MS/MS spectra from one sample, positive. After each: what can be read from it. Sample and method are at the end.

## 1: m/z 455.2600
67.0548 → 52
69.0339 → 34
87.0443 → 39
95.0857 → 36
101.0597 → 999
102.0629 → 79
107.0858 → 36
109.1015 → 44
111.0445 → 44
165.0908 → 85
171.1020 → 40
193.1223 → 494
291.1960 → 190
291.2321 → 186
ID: Fragments with one fitting formula: 101.0597 C5H9O2+, 67.0548 C5H7+. Formula candidates: C31H35O3+ (score 0.12, explains 95%). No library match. Observed at 5.5 min.

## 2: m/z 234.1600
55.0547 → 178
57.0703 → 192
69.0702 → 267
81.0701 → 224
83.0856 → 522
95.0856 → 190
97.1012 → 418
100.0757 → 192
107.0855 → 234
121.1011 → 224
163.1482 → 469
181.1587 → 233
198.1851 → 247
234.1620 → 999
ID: Ion formula probably C12H25ClNO+. Confidence 0.54. Observed at 5.7 min.
Ranked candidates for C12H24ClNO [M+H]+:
12-chlorododecanamide, NC(=O)CCCCCCCCCCCCl, p=37%
not listed, p=63%
Fragment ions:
234.1620 precursor
198.1851 C12H24NO+ (HCl lost)
121.1011 C9H13+
107.0855 C8H11+
100.0757 C5H10NO+
97.1012 C7H13+
95.0856 C7H11+
83.0856 C6H11+
81.0701 C6H9+
69.0702 C5H9+
57.0703 C4H9+
55.0547 C4H7+

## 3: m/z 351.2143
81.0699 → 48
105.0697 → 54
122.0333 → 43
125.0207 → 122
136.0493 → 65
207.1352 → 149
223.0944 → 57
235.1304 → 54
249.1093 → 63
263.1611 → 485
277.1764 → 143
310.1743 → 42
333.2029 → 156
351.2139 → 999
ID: C18H32NaO5+; most likely C18H32O5 as [M+Na]+. No structure assigned. A better scan would help confirm this. Confidence 0.90. Observed at 5.6 min.
Fragment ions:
351.2139 precursor
333.2029 C18H30NaO4+ (H2O lost)
277.1764 C15H26NaO3+ (C3H6O2 lost)
263.1611 C14H24NaO3+ (C4H8O2 lost)
249.1093 C12H18NaO4+
235.1304 C12H20NaO3+
223.0944 C10H16NaO4+
207.1352 C11H20NaO2+
125.0207 C4H6NaO3+
105.0697 C8H9+
81.0699 C6H9+

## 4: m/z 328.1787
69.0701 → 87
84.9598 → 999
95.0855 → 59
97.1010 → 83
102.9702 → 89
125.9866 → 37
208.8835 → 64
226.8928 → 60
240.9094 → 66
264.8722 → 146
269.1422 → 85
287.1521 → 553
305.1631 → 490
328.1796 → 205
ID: Fragments with one fitting formula: 97.1010 C7H13+, 95.0855 C7H11+, 69.0701 C5H9+. Formula: undetermined. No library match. Observed at 5.4 min.

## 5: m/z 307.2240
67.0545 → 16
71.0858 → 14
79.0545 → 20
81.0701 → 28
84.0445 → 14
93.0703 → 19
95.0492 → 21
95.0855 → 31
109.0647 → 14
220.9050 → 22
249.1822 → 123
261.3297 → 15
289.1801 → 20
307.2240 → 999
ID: Ion formula probably C17H32NaO3+. A better scan would help confirm this. Confidence 0.69. Observed at 5.5 min.
Fragment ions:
307.2240 precursor
249.1822 C14H26NaO2+ (C3H6O lost)
109.0647 C7H9O+
95.0855 C7H11+
95.0492 C6H7O+
93.0703 C7H9+
81.0701 C6H9+
79.0545 C6H7+
71.0858 C5H11+
67.0545 C5H7+

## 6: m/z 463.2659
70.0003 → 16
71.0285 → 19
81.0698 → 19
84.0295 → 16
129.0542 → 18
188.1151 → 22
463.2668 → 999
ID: [M+NH4]+ of C22H31N5O5; best candidate, uncertain: Admilparant, CCCN(C)C(=O)OCc1c(-c2ccc(OC3CCCC(C(=O)O)C3)c(C)n2)nnn1C. Confidence 0.53. Observed at 5.6 min.
Ranked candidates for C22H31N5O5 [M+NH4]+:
Admilparant, CCCN(C)C(=O)OCc1c(-c2ccc(OC3CCCC(C(=O)O)C3)c(C)n2)nnn1C, p=53%
not listed, p=47%
Fragment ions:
463.2668 precursor
188.1151 C6H14N5O2+
129.0542 C6H9O3+
81.0698 C6H9+

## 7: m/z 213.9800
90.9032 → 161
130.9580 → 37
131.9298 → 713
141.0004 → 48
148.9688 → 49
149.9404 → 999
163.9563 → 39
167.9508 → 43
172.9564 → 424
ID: Likely inorganic or metal-containing ion. Confidence 0.80. Observed at 5.7 min.

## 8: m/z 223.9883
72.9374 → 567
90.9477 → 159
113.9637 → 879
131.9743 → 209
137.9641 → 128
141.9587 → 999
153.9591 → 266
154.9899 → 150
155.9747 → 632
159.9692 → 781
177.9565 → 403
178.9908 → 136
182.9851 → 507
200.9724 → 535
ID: Likely inorganic or metal-containing ion. Confidence 0.80. Observed at 5.7 min.

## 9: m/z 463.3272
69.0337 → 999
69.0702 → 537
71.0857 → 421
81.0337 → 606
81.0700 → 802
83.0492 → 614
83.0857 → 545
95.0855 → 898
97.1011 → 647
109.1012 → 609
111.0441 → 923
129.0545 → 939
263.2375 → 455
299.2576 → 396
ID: C24H47O8+; most likely C24H46O8 as [M+H]+. No structure assigned. Confidence 0.78. Observed at 5.5 min.
Ranked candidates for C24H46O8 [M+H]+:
CCCCCCCCC1OC1CCCCCCCC(=O)OCC(O)C(O)C(O)C(O)CO, p=9%
CCCCCCCCC(O)C(O)CCCCCCCC(=O)OCC(O)C1OCC(O)C1O (in silico), p=7%
not listed, p=84%
Fragment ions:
299.2576 C18H35O3+
129.0545 C6H9O3+
111.0441 C6H7O2+
109.1012 C8H13+
97.1011 C7H13+
95.0855 C7H11+
83.0857 C6H11+
83.0492 C5H7O+
81.0700 C6H9+
81.0337 C5H5O+
71.0857 C5H11+
69.0702 C5H9+
69.0337 C4H5O+

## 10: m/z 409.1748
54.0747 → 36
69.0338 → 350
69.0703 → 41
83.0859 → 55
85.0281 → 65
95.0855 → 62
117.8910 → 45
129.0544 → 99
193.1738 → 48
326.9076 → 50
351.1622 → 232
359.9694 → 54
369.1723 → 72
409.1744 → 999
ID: Ion formula probably C21H26N2NaO5+. This ion alone may not settle the call. Confidence 0.70. Observed at 5.5 min.
Fragment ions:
409.1744 precursor
129.0544 C6H9O3+
95.0855 C7H11+
85.0281 C4H5O2+
83.0859 C6H11+
69.0703 C5H9+
69.0338 C4H5O+

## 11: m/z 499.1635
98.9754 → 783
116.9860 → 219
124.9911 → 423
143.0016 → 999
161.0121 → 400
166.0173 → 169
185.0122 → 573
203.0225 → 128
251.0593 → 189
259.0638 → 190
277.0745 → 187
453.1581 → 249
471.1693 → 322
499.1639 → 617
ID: Mass differences fit CO to 471.1693, CH2O2 to 453.1581. Formula candidates: C23H33O8P2+ (score 0.22, explains 94%). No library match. Observed at 5.6 min.

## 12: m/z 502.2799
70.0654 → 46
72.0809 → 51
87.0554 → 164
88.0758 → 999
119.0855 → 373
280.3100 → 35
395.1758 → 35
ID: Fragments with one fitting formula: 119.0855 C9H11+, 88.0758 C4H10NO+, 87.0554 C3H7N2O+, 72.0809 C4H10N+. Formula: undetermined. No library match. Observed at 5.6 min.

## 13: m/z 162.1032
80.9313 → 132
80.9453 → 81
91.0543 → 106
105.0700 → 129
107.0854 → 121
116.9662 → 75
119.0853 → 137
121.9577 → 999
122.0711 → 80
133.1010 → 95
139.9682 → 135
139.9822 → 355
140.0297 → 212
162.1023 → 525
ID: Ion formula probably C9H12N3+. This spectrum alone may not be enough to confirm it. Much of the strong signal is not assigned to this ion. Observed at 5.4 min.

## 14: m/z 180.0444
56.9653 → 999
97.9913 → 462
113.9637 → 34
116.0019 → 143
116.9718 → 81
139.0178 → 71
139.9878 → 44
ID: Probably not a sample metabolite as such: calcium adduct ion, CaC6H10N3O+. Confidence 0.94. Observed at 5.6 min.

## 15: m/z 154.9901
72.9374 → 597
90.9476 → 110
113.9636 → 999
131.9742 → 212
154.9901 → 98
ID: Likely inorganic or metal-containing ion. Confidence 0.80. Observed at 5.5 min.

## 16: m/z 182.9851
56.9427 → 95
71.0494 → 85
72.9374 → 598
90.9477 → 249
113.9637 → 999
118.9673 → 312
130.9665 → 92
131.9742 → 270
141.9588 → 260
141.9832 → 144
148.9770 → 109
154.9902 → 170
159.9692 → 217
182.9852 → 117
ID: Likely inorganic or metal-containing ion. Confidence 0.80. Observed at 5.7 min.

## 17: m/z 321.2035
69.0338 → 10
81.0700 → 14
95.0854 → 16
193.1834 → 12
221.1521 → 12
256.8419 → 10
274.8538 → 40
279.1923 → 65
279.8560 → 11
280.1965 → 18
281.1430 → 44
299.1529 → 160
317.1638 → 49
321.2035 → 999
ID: Mass differences fit C2H2O to 279.1923. Fragments with one fitting formula: 95.0854 C7H11+, 81.0700 C6H9+, 69.0338 C4H5O+. Formula: undetermined. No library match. Observed at 5.5 min.

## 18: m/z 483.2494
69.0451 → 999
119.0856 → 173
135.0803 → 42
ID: Fragments with one fitting formula: 119.0856 C9H11+, 69.0451 C3H5N2+. Formula candidates: C27H35N2O6+ (score 0.31, explains 79%). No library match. Observed at 5.6 min.

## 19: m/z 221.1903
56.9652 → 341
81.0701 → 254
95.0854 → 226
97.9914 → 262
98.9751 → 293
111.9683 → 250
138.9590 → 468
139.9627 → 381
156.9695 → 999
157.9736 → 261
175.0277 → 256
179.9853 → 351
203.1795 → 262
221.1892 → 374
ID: C15H25O+; most likely C15H24O as [M+H]+. No structure assigned. Much of the strong signal is not assigned to this ion. Observed at 5.4 min.

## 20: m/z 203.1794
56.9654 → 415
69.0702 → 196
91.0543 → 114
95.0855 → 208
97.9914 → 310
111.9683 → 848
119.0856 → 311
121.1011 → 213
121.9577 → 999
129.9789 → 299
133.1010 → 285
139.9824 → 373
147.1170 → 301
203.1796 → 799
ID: The ion is C15H23+. Much of the strong signal is not assigned to this ion. Observed at 5.5 min.

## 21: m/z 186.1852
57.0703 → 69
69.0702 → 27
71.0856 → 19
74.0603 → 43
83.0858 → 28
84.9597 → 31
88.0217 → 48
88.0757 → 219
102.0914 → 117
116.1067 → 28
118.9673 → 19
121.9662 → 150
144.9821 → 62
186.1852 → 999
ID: [M+H]+ of C11H23NO; a weak lead is undecanamide, CCCCCCCCCCC(N)=O or something close to it. Confidence 0.64. Observed at 5.5 min.
Ranked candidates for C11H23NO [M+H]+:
undecanamide, CCCCCCCCCCC(N)=O, p=64%
not listed, p=36%
Fragment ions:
186.1852 precursor
116.1067 C6H14NO+ (C5H10 lost)
102.0914 C5H12NO+ (C6H12 lost)
88.0757 C4H10NO+ (C7H14 lost)
83.0858 C6H11+
74.0603 C3H8NO+
71.0856 C5H11+
69.0702 C5H9+
57.0703 C4H9+

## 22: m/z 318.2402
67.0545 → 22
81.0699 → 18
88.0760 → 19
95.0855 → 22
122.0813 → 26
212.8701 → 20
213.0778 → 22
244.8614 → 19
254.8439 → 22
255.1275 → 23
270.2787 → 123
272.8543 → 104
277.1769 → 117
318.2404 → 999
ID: Fragments with one fitting formula: 122.0813 C4H12NO3+, 95.0855 C7H11+, 88.0760 C4H10NO+, 81.0699 C6H9+, 67.0545 C5H7+. Formula: undetermined. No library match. Observed at 5.8 min.

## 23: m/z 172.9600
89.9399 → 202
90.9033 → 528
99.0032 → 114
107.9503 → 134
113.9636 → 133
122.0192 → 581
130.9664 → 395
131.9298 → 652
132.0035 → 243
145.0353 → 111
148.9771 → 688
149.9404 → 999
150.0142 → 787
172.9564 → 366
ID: Likely inorganic or metal-containing ion. Confidence 0.80. Observed at 5.4 min.

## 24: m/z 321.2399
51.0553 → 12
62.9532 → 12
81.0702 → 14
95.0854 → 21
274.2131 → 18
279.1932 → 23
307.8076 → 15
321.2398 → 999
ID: [M+Na]+ of C18H34O3; best candidate, uncertain: FA 18:1+1O, CCCCCCCCC1OC1CCCCCCCC(=O)O. Observed at 5.7 min.

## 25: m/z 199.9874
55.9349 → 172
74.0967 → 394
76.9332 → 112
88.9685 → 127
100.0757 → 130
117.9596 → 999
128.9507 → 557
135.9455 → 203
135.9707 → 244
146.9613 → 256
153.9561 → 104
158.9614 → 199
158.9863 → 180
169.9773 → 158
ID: Likely inorganic or metal-containing ion. Confidence 0.80. Observed at 5.7 min.

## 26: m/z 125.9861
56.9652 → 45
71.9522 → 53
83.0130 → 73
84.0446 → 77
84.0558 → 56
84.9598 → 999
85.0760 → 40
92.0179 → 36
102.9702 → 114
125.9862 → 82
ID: Probably not a sample metabolite as such: calcium adduct ion, CaC3H4NO2+. Confidence 0.65. Observed at 5.6 min.

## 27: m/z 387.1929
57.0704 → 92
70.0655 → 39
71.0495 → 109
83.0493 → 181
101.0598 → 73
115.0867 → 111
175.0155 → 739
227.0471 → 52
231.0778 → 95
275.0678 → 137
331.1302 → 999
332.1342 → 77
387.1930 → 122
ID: Ion formula probably C21H27N2O5+. Confidence 0.75. Observed at 5.5 min.
Fragment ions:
387.1930 precursor
331.1302 C17H19N2O5+ (C4H8 lost)
275.0678 C13H11N2O5+
231.0778 C12H11N2O3+
115.0867 C5H11N2O+
101.0598 C5H9O2+
83.0493 C5H7O+
71.0495 C4H7O+
57.0704 C4H9+

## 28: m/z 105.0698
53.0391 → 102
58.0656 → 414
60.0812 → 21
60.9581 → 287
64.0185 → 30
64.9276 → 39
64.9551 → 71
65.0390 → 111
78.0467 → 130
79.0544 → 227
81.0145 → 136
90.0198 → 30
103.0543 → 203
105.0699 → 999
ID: Ion formula probably C8H9+. Observed at 5.5 min.

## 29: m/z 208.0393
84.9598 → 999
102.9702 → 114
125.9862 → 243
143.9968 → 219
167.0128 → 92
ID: Probably not a sample metabolite as such: calcium adduct ion, CaC7H10N3O2+. Confidence 0.80. Observed at 5.7 min.

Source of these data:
Acquired on: Q Exactive
Study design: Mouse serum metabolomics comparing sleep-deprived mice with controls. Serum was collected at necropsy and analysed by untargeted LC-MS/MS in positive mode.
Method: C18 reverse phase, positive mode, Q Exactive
Run type: blank
Title: ONR Primary - plasma
